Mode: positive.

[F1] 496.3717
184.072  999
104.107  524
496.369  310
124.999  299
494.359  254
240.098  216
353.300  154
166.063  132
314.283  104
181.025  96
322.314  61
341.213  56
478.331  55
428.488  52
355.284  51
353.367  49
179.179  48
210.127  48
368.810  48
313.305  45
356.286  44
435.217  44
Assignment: Likely the lipid LPC O-17:0 (C25H54NO6P, [M+H]+). Estimated probability 0.70. RT 6.6 min.
Assigned peaks: m/z 104.107 C5H14NO+ | m/z 124.999 C2H6O4P+ | m/z 166.063 C5H13NO3P+ | m/z 179.179 C13H23+ | m/z 181.025 C5H10O5P+ | m/z 240.098 C8H19NO5P+ | m/z 314.283 C22H36N+ (C3H19O6P lost) | m/z 496.369 precursor

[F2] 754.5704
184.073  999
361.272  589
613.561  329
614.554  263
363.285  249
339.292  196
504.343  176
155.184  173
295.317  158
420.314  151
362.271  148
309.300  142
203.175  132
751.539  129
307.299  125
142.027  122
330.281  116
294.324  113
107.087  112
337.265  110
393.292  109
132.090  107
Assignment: Tentative composition C43H81NO7P+. RT 8.8 min.
Assigned peaks: m/z 307.299 C21H39O+ | m/z 339.292 C24H37N+• | m/z 361.272 C23H37O3+ | m/z 363.285 C23H39O3+ | m/z 504.343 C26H51NO6P+

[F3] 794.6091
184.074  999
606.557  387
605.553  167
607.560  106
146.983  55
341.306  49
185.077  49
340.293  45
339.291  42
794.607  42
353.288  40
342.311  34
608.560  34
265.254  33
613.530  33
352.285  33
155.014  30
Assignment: C46H85NO7P+; most likely C46H84NO7P as [M+H]+. No structure assigned. Estimated probability 0.81. RT 10.9 min.
Assigned peaks: m/z 146.983 C4H4O4P+ | m/z 605.553 C42H71NO+• | m/z 794.607 precursor

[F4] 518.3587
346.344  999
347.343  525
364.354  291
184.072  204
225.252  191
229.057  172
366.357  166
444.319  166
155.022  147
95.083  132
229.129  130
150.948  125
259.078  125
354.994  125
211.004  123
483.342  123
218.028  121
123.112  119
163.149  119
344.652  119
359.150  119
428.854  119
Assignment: Ion formula C27H53NO6P+; adduct and structure open. This scan alone may not settle the call. RT 7.5 min.

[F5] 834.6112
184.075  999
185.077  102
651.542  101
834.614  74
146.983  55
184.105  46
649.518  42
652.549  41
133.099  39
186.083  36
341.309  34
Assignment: Tentative composition C47H90KNO6P+. Another ion of the same compound would help confirm this. Estimated probability 0.83. RT 12.5 min.

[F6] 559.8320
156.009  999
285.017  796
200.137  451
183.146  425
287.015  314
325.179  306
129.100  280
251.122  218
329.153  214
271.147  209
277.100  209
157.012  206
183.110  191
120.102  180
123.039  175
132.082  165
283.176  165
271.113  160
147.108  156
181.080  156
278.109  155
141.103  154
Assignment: Low-mass fragments fit 120.102 C5H14NO2+. RT 2.7 min.

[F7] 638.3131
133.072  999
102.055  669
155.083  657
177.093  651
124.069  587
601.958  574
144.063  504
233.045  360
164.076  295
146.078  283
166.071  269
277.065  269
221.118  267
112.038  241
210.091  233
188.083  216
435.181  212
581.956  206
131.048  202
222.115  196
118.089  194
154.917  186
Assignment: Low-mass fragments fit 112.038 C5H6NO2+, 102.055 C4H8NO2+. RT 3.2 min.

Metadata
Organism: Homo sapiens
Acquired on: maXis
This injection: material: gastrointestinal mucosal biopsy or stool; method: organic extract, maXis
Data set: Human dataset
